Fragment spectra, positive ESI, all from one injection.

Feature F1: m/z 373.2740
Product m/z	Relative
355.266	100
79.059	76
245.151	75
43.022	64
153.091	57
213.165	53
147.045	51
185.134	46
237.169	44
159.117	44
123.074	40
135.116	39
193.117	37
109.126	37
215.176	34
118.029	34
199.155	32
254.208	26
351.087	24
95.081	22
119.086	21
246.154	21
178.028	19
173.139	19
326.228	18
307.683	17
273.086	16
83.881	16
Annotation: Tentative composition C24H37O3+. Some main peaks are unassigned, so the spectrum may be mixed. Retention time: 47 s.

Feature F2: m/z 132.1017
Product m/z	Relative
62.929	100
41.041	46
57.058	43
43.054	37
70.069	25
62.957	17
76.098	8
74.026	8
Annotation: C6H14NO2+; most likely C6H13NO2 as [M+H]+. No structure assigned. Some main peaks are unassigned, so the spectrum may be mixed. Retention time: 40 s.

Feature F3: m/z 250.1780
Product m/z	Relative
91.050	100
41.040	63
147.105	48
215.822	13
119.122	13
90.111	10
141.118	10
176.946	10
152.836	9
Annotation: The ion is C13H25NNaO2+. Another ion of the same compound would help confirm this. Some main peaks are unassigned, so the spectrum may be mixed. Retention time: 42 s.

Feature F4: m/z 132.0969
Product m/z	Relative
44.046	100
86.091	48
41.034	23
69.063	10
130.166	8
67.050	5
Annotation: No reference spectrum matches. Formula: undetermined. Mass differences fit CH2O2 to 86.091, C3H9NO2 to 41.034. Retention time: 31 s.

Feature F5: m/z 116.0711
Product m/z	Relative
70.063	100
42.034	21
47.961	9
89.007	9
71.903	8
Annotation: C5H10NO2+; most likely C5H9NO2 as [M+H]+. No structure assigned. Retention time: 40 s.

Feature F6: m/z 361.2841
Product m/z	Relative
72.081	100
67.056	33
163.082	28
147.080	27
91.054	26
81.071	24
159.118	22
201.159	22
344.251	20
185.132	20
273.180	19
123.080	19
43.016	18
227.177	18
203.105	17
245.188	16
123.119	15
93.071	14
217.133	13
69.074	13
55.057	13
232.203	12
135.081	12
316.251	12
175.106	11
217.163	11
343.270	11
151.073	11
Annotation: Tentative composition C22H37N2O2+. This scan alone may not settle the call. Retention time: 41 s.

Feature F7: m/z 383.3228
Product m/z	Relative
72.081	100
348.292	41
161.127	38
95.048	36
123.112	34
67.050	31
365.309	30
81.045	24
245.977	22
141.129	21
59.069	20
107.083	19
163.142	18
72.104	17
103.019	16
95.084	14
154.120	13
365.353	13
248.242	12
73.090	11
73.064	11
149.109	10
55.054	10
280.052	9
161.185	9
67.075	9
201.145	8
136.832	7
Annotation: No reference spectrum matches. Formula: undetermined. Low-mass fragments fit 81.045 C4H5N2+, 72.081 C4H10N+, 55.054 C4H7+. Retention time: 43 s.

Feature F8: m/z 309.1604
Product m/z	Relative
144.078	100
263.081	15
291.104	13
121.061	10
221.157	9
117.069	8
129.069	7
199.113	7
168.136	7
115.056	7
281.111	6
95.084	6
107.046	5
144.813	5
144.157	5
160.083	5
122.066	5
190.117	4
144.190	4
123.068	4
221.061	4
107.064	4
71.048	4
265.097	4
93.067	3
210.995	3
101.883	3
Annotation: C19H21N2O2+; most likely C19H20N2O2 as [M+H]+. No structure assigned. Some main peaks are unassigned, so the spectrum may be mixed. Retention time: 38 s.

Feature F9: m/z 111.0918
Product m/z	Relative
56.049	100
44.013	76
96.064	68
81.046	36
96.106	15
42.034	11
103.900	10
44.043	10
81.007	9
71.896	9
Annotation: The ion is C6H11N2+. Some main peaks are unassigned, so the spectrum may be mixed. Retention time: 49 s.

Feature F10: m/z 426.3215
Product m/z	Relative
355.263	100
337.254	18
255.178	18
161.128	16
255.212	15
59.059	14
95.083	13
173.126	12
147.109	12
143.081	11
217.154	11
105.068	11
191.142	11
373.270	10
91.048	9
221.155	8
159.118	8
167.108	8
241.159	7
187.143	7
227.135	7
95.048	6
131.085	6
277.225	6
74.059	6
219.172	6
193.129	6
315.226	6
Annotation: [M+NH4]+ of C24H40O5; best candidate, uncertain: Muricholic acid, CC(CCC(=O)O)C1CCC2C3C(O)C(O)C4CC(O)CCC4(C)C3CCC12C. Some main peaks are unassigned, so the spectrum may be mixed. Retention time: 43 s.

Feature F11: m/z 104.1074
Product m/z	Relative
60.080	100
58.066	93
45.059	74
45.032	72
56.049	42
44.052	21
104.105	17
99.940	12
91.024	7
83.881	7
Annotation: Tentative composition C5H14NO+. The call may need more than this one scan. Retention time: 40 s.

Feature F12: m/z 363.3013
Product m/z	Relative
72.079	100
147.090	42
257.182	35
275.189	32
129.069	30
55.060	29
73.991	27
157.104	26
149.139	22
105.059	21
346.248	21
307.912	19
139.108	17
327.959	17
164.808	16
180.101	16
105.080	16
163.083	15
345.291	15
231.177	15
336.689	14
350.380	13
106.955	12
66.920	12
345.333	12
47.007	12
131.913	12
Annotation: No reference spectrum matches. Formula: undetermined. Mass differences fit H2O to 345.291. Low-mass fragments fit 149.139 C5H17N4O+. Retention time: 48 s.

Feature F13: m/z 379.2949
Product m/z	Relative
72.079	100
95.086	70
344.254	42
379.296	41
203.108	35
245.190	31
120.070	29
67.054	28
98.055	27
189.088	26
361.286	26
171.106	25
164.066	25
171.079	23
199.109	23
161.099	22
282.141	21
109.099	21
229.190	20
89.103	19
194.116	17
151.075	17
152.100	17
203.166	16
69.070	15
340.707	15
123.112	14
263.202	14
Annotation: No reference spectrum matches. Formula: undetermined. Low-mass fragments fit 95.086 C7H11+, 69.070 C5H9+, 67.054 C5H7+. Retention time: 41 s.

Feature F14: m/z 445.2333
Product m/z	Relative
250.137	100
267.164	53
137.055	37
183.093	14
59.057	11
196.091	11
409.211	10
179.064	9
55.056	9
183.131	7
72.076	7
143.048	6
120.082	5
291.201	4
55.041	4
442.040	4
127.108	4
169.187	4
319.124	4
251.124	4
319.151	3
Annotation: The ion is C24H33N2O6+. This scan alone may not settle the call. Retention time: 37 s.

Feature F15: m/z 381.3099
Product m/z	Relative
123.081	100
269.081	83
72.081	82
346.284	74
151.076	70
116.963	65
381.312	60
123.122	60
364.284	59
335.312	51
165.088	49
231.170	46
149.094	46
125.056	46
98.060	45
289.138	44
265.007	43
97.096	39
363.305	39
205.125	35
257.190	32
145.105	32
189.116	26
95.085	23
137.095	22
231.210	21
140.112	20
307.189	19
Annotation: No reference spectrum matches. Formula: undetermined. Low-mass fragments fit 151.076 C9H11O2+, 123.081 C8H11O+, 98.060 C5H8NO+, 95.085 C7H11+, 72.081 C4H10N+. Retention time: 46 s.

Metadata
Species: Mus musculus
Method: Q-TOF positive mode, MS/MS, CSH column
Title: Metabolomics Workbench ST000321 - GNPS - Effects of LGG on current drinkers gut metabolism
